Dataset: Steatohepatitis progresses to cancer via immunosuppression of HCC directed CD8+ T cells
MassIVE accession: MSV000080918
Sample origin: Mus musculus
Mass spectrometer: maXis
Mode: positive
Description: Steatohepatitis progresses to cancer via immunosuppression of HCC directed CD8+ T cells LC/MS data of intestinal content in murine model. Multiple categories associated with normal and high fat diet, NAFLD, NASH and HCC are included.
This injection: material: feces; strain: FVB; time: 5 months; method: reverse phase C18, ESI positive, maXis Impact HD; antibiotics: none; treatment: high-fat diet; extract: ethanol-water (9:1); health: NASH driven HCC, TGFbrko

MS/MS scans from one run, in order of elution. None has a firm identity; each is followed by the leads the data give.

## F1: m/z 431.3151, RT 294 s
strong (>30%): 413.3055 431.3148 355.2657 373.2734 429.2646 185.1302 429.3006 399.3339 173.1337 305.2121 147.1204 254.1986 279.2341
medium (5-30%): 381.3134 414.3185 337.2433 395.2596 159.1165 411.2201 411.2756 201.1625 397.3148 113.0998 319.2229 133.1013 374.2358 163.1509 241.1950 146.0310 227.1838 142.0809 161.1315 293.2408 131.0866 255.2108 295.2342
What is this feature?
Composition C27H43O4+; not identified further.

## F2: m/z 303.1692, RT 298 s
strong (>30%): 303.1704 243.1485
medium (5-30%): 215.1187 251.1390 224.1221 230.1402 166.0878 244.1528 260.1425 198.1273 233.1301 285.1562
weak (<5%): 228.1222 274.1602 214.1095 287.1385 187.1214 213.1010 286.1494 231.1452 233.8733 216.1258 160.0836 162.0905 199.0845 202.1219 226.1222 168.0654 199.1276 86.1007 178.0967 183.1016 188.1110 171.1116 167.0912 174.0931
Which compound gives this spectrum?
C17H23N2O3+; most likely C17H22N2O3 as [M+H]+. No structure assigned.

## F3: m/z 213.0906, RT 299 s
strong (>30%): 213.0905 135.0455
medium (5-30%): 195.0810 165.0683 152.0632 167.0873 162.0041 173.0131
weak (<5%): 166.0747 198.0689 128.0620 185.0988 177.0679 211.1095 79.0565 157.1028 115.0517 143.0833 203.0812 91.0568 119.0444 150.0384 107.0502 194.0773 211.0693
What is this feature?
Composition C14H13O2+; not identified further. This scan alone may not settle the call.

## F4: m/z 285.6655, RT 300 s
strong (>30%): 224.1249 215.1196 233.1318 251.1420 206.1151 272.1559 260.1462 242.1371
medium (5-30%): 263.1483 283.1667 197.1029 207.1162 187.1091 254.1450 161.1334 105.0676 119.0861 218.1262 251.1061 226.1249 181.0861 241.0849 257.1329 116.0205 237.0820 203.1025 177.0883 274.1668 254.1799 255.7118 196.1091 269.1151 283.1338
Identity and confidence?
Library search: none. No formula scored well.

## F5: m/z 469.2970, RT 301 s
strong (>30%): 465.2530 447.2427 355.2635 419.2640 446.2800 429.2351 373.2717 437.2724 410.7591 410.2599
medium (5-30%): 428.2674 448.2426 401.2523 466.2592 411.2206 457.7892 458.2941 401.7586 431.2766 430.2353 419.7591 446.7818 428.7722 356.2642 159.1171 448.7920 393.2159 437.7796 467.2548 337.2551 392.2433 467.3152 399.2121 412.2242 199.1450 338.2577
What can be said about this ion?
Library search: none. No formula scored well. Precursor loses CH4O to 437.2724. Low-mass fragments fit 159.1171 C12H15+.

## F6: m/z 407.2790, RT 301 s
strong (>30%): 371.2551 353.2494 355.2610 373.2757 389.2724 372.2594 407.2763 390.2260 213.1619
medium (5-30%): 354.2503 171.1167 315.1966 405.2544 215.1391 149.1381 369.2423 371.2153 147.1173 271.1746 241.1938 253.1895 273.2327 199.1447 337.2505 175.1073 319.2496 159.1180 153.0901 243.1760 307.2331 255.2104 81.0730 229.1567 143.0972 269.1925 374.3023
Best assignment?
C24H39O5+; most likely C24H38O5 as [M+H]+. No structure assigned.

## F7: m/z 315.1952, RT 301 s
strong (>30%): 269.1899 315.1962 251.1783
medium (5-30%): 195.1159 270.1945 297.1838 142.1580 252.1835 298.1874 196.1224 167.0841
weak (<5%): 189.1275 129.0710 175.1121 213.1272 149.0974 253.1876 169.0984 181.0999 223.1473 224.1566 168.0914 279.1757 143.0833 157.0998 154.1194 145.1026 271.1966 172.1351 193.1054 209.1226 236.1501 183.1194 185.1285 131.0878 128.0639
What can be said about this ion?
C20H27O3+; most likely C20H26O3 as [M+H]+. No structure assigned.

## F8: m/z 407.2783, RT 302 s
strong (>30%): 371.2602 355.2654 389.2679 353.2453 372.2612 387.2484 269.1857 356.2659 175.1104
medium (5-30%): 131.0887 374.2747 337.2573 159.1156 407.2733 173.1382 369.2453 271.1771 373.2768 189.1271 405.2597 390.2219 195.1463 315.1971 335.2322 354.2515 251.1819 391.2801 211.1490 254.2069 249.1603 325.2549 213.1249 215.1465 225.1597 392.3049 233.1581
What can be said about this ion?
C24H39O5+; most likely C24H38O5 as [M+H]+. No structure assigned.

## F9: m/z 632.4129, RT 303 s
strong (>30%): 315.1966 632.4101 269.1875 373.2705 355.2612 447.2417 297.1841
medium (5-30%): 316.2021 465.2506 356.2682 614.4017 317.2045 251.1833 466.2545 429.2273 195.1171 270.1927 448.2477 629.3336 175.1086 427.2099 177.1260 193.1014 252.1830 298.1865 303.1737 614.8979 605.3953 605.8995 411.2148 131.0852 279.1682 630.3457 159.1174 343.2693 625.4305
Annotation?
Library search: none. No formula scored well. Precursor loses H2O to 614.4017. Low-mass fragments fit 159.1174 C12H15+, 131.0852 C10H11+.

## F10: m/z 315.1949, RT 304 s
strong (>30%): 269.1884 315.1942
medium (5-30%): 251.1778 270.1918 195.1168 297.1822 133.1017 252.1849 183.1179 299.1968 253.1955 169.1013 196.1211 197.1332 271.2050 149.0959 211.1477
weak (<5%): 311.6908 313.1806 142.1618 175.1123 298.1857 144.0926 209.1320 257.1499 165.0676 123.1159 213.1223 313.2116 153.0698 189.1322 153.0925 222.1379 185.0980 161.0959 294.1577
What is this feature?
Composition C20H27O3+; not identified further. This scan alone may not settle the call.

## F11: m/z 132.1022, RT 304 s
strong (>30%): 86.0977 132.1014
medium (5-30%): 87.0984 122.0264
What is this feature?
Composition C6H14NO2+; not identified further.

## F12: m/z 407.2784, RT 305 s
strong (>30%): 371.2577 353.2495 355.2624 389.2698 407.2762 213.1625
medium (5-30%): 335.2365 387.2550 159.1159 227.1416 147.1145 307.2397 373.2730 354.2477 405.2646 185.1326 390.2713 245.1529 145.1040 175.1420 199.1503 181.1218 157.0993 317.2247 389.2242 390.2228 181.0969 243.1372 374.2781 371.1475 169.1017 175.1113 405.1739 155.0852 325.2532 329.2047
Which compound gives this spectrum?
Composition C24H39O5+; not identified further.

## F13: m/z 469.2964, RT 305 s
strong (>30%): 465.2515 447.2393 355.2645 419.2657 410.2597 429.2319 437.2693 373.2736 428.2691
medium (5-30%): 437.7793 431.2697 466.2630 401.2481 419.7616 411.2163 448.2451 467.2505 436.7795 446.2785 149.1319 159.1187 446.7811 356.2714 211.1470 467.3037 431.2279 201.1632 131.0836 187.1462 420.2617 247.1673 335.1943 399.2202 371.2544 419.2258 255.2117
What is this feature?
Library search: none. No formula scored well. Precursor loses CH4O to 437.2693. Low-mass fragments fit 149.1319 C11H17+.

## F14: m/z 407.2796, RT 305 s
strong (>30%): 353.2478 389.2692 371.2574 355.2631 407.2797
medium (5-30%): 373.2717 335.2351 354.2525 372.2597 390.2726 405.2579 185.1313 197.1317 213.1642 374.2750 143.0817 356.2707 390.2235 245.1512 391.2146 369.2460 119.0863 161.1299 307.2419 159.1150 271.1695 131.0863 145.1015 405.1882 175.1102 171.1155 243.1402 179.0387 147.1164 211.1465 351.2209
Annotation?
Tentatively 3-Dehydrocholic acid, CC(CCC(=O)O)C1CCC2C3C(O)CC4CC(=O)CCC4(C)C3CC(O)C12C or a related isomer (C24H38O5, [M+H]+). Class: Steroids and steroid derivatives.
Candidates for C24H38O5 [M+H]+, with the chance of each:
3-Dehydrocholic acid, CC(CCC(=O)O)C1CCC2C3C(O)CC4CC(=O)CCC4(C)C3CC(O)C12C: 24%
none of these: 76%

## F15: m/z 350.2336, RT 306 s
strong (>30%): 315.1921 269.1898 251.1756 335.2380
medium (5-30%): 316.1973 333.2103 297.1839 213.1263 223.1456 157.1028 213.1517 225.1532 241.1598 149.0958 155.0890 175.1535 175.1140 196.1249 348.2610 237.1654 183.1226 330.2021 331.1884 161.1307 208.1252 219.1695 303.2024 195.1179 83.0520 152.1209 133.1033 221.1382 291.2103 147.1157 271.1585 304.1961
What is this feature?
Ion formula probably C20H32NO4+.

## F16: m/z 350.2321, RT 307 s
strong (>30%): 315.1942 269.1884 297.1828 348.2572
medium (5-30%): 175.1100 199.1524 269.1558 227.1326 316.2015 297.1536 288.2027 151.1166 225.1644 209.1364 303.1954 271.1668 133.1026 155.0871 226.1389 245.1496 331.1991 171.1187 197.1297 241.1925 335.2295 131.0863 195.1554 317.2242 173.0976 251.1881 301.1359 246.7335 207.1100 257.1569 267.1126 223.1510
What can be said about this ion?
Composition C20H32NO4+; not identified further.
